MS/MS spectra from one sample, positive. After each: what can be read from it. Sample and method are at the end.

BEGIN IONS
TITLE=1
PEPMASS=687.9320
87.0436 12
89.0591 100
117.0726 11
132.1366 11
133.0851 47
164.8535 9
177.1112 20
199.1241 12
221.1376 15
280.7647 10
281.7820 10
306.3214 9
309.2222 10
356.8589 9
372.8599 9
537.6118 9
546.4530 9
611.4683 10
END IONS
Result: Not annotated. The spectrum may be mixed. Elutes at 337 s. Energy setting: 35.

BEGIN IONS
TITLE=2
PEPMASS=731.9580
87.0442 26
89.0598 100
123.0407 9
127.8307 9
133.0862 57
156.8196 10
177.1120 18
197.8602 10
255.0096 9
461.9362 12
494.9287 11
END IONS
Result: Unknown. The spectrum may be mixed. Elutes at 339 s. Energy setting: 35.

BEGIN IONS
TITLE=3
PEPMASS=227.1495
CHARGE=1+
56.9714 3
97.0391 5 C4H5N2O+
100.1115 12 C6H14N+
111.0547 11 C5H7N2O+
123.8712 3
140.0927 3
167.1171 100 C9H15N2O+
181.0961 5 C9H13N2O2+
END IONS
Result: Best ion formula, uncertain: C10H19N4O2+. (p = 0.83). Elutes at 339 s. Energy setting: 35.

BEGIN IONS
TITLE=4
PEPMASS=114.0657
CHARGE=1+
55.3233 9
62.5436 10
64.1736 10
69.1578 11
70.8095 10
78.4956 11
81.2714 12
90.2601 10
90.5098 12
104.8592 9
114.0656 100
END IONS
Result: Best ion formula, uncertain: C4H8N3O+. A better scan would help confirm this. Elutes at 341 s. Energy setting: 35.

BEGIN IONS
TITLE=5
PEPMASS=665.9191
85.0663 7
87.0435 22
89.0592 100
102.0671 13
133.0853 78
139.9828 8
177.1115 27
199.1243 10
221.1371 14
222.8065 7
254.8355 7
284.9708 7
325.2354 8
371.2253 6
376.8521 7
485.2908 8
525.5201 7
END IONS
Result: No confident match or formula. The spectrum may be mixed. Elutes at 341 s. Energy setting: 35.

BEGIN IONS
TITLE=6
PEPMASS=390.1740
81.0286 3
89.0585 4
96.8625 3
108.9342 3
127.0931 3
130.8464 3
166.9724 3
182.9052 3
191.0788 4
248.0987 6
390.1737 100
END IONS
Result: Best ion formula, uncertain: C16H25N5NaO5+. This ion alone may not settle the call. Elutes at 341 s. Energy setting: 35.

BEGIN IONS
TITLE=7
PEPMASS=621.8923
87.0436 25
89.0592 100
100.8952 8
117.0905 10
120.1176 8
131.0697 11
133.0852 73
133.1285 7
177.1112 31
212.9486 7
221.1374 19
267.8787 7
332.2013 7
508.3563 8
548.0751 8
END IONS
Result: No confident match or formula. The spectrum may be mixed. Elutes at 342 s. Energy setting: 35.

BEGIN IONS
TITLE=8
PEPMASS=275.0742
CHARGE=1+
57.2657 6
61.0068 5
92.4373 6
100.3577 6
131.5898 6
134.6363 6
140.0384 5
142.2580 7
159.0269 100 C5H4N4NaO+
168.5988 6
173.4575 6
173.4642 10
215.3887 6
END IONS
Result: Tentatively Deoxyinosine, O=c1[nH]cnc2c1ncn2C1CC(O)C(CO)O1 or a related isomer (C10H12N4O4, [M+Na]+). (p = 0.52). Elutes at 343 s. Energy setting: 35.
Possible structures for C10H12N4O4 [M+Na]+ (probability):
Deoxyinosine, O=c1[nH]cnc2c1ncn2C1CC(O)C(CO)O1: 0.48
none of these: 0.52

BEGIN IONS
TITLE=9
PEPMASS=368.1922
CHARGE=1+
70.0647 56 C4H8N+
98.0594 43 C5H8NO+
113.0130 6
115.0860 100 C5H11N2O+
126.0543 35 C6H8NO2+
127.0859 19 C6H11N2O+
155.0744 5
155.0806 13 C7H11N2O2+
169.0963 35 C8H13N2O2+
172.1072 24 C7H14N3O2+
197.0914 45 C9H13N2O3+
245.9418 5
254.1126 24 C11H16N3O4+
264.2241 5
END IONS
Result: Ion C16H26N5O5+, likely [M+H]+ of C16H25N5O5; structure open. (p = 0.79). Elutes at 343 s. Energy setting: 35.
Possible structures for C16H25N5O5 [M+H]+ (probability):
CC(NC(=O)C1CCCN1C=O)C(=O)NCC(=O)N1CCCC1C(N)=O (in silico): 0.20
none of these: 0.80

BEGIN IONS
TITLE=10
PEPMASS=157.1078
70.0647 100 C4H8N+
78.9361 3
86.0596 8 C4H8NO+
87.0629 10
112.0864 13 C5H10N3+
129.0846 5
157.1073 5 precursor
END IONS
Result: The ion is C6H13N4O+. (p = 0.98). Elutes at 344 s. Energy setting: 35.
Possible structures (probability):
Arginine, NC(N)=NCCCC(N)C(=O)O as [M+H-H2O]+: 0.30
1-carbamimidoylpyrrolidine-2-carboxamide, N=C(N)N1CCCC1C(N)=O as [M+H]+: 0.15
N-(diaminomethylidene)pyrrolidine-2-carboxamide, NC(N)=NC(=O)C1CCCN1 as [M+H]+: 0.07
none of these: 0.48

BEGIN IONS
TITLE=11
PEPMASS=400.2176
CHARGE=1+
63.9218 20
86.0597 41 C4H8NO+
86.0959 100 C5H12N+
131.0808 97 C5H11N2O2+
247.8369 19
348.1066 18
END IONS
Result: Best ion formula, uncertain: C17H30N5O6+. This ion alone may not settle the call. (p = 0.69). Elutes at 345 s. Energy setting: 35.

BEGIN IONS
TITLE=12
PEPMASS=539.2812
74.0152 17
81.9658 17
86.0960 100 C5H12N+
87.0436 23 C4H7O2+
89.0591 70 C4H9O2+
116.0700 32 C5H10NO2+
133.0851 30 C6H13O3+
135.1330 17
171.1174 21
173.0917 25 C7H13N2O3+
215.0510 19
268.1233 20
268.1641 38 C13H22N3O3+
269.8759 16
286.7615 18
296.1593 75 C14H22N3O4+
367.1967 48
383.2647 17
424.2181 22
536.8756 17
END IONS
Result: Best ion formula, uncertain: C24H39N6O8+. (p = 0.72) The spectrum may be mixed. Elutes at 347 s. Energy setting: 35.

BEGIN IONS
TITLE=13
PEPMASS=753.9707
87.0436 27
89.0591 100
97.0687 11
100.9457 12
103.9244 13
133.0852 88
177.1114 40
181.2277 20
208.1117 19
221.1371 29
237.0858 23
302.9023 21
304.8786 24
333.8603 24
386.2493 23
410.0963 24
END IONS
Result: No annotation. The spectrum may be mixed. Elutes at 349 s. Energy setting: 35.

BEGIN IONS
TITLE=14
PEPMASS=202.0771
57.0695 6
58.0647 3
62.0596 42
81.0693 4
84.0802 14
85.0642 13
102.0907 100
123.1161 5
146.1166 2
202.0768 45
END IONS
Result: Unknown. The spectrum may be mixed. Elutes at 350 s. Energy setting: 35.

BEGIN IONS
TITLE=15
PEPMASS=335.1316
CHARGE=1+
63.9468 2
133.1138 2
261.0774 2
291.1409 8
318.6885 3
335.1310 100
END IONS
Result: Best ion formula, uncertain: C13H20N4NaO5+. A better scan would help confirm this. Elutes at 354 s. Energy setting: 35.

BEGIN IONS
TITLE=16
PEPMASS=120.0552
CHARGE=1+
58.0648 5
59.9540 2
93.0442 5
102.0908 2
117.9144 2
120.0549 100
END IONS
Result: Best ion formula, uncertain: C6H6N3+. Elutes at 354 s. Energy setting: 35.

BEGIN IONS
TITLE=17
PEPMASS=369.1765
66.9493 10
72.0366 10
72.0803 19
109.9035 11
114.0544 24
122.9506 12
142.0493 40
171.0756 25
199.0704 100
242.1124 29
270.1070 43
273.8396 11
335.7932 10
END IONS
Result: No confident match or formula. Elutes at 354 s. Energy setting: 35.

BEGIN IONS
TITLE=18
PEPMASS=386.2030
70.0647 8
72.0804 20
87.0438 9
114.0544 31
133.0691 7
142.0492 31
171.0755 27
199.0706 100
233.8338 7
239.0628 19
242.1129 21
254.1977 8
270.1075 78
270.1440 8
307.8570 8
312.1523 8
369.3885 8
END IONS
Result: Unknown. Elutes at 354 s. Energy setting: 35.

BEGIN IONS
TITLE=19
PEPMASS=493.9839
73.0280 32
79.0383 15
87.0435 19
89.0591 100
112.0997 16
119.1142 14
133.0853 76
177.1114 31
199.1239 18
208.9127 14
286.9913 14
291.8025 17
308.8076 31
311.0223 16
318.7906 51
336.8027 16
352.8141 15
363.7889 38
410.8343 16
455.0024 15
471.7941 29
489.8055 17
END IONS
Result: Not annotated. The spectrum may be mixed. Elutes at 355 s. Energy setting: 35.

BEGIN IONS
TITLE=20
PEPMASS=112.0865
68.0491 1
70.0648 100 C4H8N+
END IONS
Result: Ion C5H10N3+, likely [M+H]+ of C5H9N3; structure open. (p = 0.87). Elutes at 359 s. Energy setting: 35.
Possible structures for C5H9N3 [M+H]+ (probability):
2,5-dihydropyrrole-1-carboximidamide, N=C(N)N1CC=CC1: 0.16
pyrrolidin-2-ylcyanamide, N#CNC1CCCN1: 0.16
none of these: 0.68

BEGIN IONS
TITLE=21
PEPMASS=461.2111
73.0869 2
214.1752 2
248.0991 4 C10H15N3NaO3+
265.1257 4 C10H18N4NaO3+
292.2072 2
376.9000 2
391.4081 2
397.4839 2
416.1891 5 C18H27N5NaO5+
461.2108 100 precursor
END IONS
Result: Ion C19H30N6NaO6+, likely [M+Na]+ of C19H30N6O6; structure open. This ion alone may not settle the call. (p = 0.84). Elutes at 359 s. Energy setting: 35.

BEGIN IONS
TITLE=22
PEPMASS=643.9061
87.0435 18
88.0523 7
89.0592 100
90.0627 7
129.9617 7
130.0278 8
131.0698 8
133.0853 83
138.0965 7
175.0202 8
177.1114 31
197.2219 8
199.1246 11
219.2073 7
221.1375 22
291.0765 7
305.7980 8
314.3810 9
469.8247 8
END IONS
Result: No annotation. The spectrum may be mixed. Elutes at 360 s. Energy setting: 35.

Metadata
Organism: Homo sapiens
MS platform: Obitrap ID-X Tribrid
Run details: decomposition stage: Fresh; material: tibial bone; method: HILIC, positive ESI, metabolomics; clinical group: deceased body donor; time: 2-10 days (fresh, pre-placement)
Title: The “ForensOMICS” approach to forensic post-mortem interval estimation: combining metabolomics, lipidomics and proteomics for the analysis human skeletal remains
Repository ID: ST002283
